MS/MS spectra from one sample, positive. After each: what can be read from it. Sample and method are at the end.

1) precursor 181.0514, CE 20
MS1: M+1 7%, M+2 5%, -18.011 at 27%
69.0336=100 "C4H5O+"
103.0226=16 "C4H7OS+"
Identity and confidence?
The ion is C6H13O4S+. This scan alone may not settle the call. RT 6.9 min.

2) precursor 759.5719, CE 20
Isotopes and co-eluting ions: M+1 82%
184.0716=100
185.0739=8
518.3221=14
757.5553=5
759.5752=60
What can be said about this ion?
Likely the lipid PC 34:2 (C42H80NO8P, [M+H]+). What was isolated is the M+1 isotope of that ion. RT 7.0 min.

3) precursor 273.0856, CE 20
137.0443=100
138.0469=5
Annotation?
Tentative composition C10H9N8O2+. RT 7.1 min.

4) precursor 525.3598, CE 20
86.0966=6 "C5H12N+"
104.1077=95 "C5H14NO+"
105.1114=6
184.0716=100 "C5H15NO4P+"
185.0747=9
341.3071=4
506.3622=9
507.3641=3
522.3541=19
523.3610=38
Which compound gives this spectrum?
Tentative composition C25H54N2O7P+. Likely class: Glycerophospholipids. RT 7.3 min.

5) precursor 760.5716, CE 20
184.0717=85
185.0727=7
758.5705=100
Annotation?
A weak lead: PC 34:2, C42H80NO8P, [M+H]+. What was isolated is the M+2 isotope of that ion. RT 7.3 min.

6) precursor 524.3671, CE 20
86.0965=5 "C5H12N+"
104.1076=72 "C5H14NO+"
105.1108=6
184.0715=81 "C5H15NO4P+"
185.0759=4
258.1082=2
504.3458=3
506.3621=4 "C26H53NO6P+"
521.3437=2
522.3565=75
524.3718=100 "C26H55NO7P+ (precursor)"
What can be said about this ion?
The ion is C26H55NO7P+. Likely class: Glycerophospholipids. This scan alone may not settle the call. RT 7.4 min.

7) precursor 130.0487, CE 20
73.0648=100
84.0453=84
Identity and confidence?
The ion is C5H8NO3+. Much of the strong signal is not assigned to this ion. RT 7.4 min.

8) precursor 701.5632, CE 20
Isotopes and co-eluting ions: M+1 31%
184.0722=100 "C5H15NO4P+"
185.0739=4
701.5615=13 "C39H78N2O6P+ (precursor)"
What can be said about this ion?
Likely formula C39H77N2O6P ([M+H]+, ion C39H78N2O6P+). Likely class: Sphingolipids. This scan alone may not settle the call. RT 7.4 min.

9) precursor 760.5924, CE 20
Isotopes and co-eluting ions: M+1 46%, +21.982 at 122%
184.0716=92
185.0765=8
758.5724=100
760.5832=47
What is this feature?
The ion is C42H83NO8P+. RT 7.4 min.

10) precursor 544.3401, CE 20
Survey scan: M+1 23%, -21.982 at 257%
104.1075=49 "C5H14NO+"
105.1106=6
184.0716=48 "C5H15NO4P+"
526.3297=5 "C28H49NO6P+"
544.3407=100 "C28H51NO7P+ (precursor)"
Identity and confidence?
Likely the lipid LPC 20:4 (C28H50NO7P, [M+H]+). RT 7.4 min.

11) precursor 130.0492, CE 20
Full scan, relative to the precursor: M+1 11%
73.0659=13
84.0449=100 "C4H6NO+"
Annotation?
The ion is C5H8NO3+. RT 7.4 min.
Structure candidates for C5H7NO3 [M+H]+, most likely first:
  4-hydroxy-2,3-dihydro-1H-pyrrole-2-carboxylic acid, O=C(O)C1CC(O)=CN1 (0.05)
  Pyroglutamic acid, O=C1CCC(C(=O)O)N1 (0.05)
  1-formylazetidine-2-carboxylic acid, O=CN1CCC1C(=O)O (0.04)
  none of these (0.86)

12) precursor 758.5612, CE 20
184.0714=81 "C5H15NO4P+"
185.0750=5
758.5693=100 "C42H81NO8P+ (precursor)"
What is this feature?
Likely formula C42H80NO8P ([M+H]+, ion C42H81NO8P+). Likely class: Glycerophospholipids. This scan alone may not settle the call. RT 7.4 min.

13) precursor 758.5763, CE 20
184.0717=84 "C5H15NO4P+"
756.5552=5
758.5736=100 "C42H81NO8P+ (precursor)"
Best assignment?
Likely formula C42H80NO8P ([M+H]+, ion C42H81NO8P+). Likely class: Glycerophospholipids. RT 7.4 min.

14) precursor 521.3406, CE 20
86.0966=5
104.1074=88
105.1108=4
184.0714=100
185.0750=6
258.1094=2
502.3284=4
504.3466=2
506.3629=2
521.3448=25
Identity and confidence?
A weak lead: LPC 18:2, C26H50NO7P, [M+H]+. What was isolated is the M+1 isotope of that ion. RT 7.5 min.

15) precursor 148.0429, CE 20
84.0449=100 "C4H6NO+"
130.0495=55
What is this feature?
Likely formula C5H9NO2S ([M+H]+, ion C5H10NO2S+). RT 7.5 min.

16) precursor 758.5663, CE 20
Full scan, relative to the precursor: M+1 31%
184.0719=80 "C5H15NO4P+"
185.0741=6
758.5730=100 "C42H81NO8P+ (precursor)"
Best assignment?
Likely formula C42H80NO8P ([M+H]+, ion C42H81NO8P+). Likely class: Glycerophospholipids. This scan alone may not settle the call. RT 7.5 min.

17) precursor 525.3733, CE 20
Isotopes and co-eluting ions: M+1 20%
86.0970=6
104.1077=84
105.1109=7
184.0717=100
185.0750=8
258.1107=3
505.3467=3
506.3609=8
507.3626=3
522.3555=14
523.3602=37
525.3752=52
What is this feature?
The ion is C26H55NO7P+. Likely class: Glycerophospholipids. What was isolated is the M+1 isotope of that ion. RT 7.5 min.

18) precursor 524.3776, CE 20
86.0969=4 "C5H12N+"
104.1076=78 "C5H14NO+"
105.1105=5
124.9993=2
184.0717=75 "C5H15NO4P+"
185.0752=7
258.1085=2
504.3425=4
506.3597=5 "C26H53NO6P+"
521.3460=4
522.3569=78
524.3720=100 "C26H55NO7P+ (precursor)"
Best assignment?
The ion is C26H55NO7P+. Likely class: Glycerophospholipids. RT 7.5 min.

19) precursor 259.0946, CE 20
84.0448=42 "C4H6NO+"
130.0490=100 "C5H8NO3+"
131.0524=5
What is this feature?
The ion is C10H15N2O6+. This scan alone may not settle the call. RT 7.7 min.

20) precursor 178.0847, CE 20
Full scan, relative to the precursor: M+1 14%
132.0437=9 "C8H6NO+"
134.0946=10 "C9H12N+"
178.0840=100 "C10H12NO2+ (precursor)"
Annotation?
Likely formula C10H11NO2 ([M+H]+, ion C10H12NO2+). RT 7.7 min.

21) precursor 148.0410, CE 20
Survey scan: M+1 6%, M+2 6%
84.0447=100 "C4H6NO+"
85.0105=30 "C4H5S+"
86.9905=17 "C3H3OS+"
102.0376=22 "C4H8NS+"
105.0011=11 "C3H5O2S+"
130.0482=54
131.0138=13
148.0413=12 "C5H10NO2S+ (precursor)"
Identity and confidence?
Likely formula C5H9NO2S ([M+H]+, ion C5H10NO2S+). Likely class: Carboxylic acids and derivatives. RT 7.7 min.

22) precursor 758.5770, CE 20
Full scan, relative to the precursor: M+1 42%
184.0715=89 "C5H15NO4P+"
756.5620=5
758.5724=100 "C42H81NO8P+ (precursor)"
Identity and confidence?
Likely formula C42H80NO8P ([M+H]+, ion C42H81NO8P+). Likely class: Glycerophospholipids. RT 7.7 min.

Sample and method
Sample origin: Homo sapiens
Mass spectrometer: Bruker Impact II QqTOF
Sample: material: serum; clinical group: compensated NAFLD-related cirrhosis; method: HILIC; SeQuant ZIC-pHILIC Column; Bruker Impact II QqTOF; chromatography: HILIC; SeQuant ZIC-pHILIC Column
Study: Cirrhosis-related metabolomics study
Accession: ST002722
